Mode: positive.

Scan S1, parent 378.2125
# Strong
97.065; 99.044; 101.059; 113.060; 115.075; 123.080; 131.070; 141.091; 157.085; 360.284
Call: Ion formula probably C17H32NO8+. The call may need more than this one scan. Observed at 7.7 min.
Assigned peaks: 141.091 = C8H13O2+ | 131.070 = C6H11O3+ | 123.080 = C8H11O+ | 115.075 = C6H11O2+ | 113.060 = C6H9O2+ | 101.059 = C5H9O2+ | 99.044 = C5H7O2+ | 97.065 = C6H9O+

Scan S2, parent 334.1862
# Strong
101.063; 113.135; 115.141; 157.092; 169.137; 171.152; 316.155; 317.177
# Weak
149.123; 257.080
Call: Ion formula probably C15H28NO7+. A better scan would help confirm this. Some main peaks are unassigned, so the spectrum may be mixed. Observed at 7.8 min.

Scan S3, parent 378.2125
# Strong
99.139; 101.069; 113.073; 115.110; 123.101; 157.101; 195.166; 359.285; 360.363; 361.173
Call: Low-mass fragments fit 157.101 C12H13+. No confident formula. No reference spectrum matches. Observed at 7.7 min.

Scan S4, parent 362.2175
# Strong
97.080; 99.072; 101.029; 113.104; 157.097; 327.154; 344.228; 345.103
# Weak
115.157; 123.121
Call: The ion is C17H32NO7+. A better scan would help confirm this. Some main peaks are unassigned, so the spectrum may be mixed. Observed at 7.8 min.

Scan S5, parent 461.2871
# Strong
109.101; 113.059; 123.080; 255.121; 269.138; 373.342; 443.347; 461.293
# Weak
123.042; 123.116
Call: Low-mass fragments fit 123.080 C8H11O+, 109.101 C8H13+. No confident formula. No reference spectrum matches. Observed at 7.7 min.

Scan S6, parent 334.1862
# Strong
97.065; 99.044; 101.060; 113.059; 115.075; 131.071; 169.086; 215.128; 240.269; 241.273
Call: Ion formula probably C15H28NO7+. A better scan would help confirm this. Observed at 7.7 min.
Assigned peaks: 215.128 = C11H19O4+ | 169.086 = C9H13O3+ | 131.071 = C6H11O3+ | 115.075 = C6H11O2+ | 113.059 = C6H9O2+ | 101.060 = C5H9O2+ | 99.044 = C5H7O2+ | 97.065 = C6H9O+

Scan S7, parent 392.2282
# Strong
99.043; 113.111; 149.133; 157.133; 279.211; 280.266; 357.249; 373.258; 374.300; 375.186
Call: Ion formula probably C18H34NO8+. A better scan would help confirm this. Some main peaks are unassigned, so the spectrum may be mixed. Observed at 7.6 min.

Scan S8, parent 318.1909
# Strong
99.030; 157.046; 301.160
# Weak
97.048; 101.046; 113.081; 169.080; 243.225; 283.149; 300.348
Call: The ion is C15H28NO6+. A better scan would help confirm this. Observed at 7.8 min.

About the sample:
Instrument: LTQ Velos ETD
Method: LC-MS/MS lipidomics positive mode
Run type: blank
Dataset: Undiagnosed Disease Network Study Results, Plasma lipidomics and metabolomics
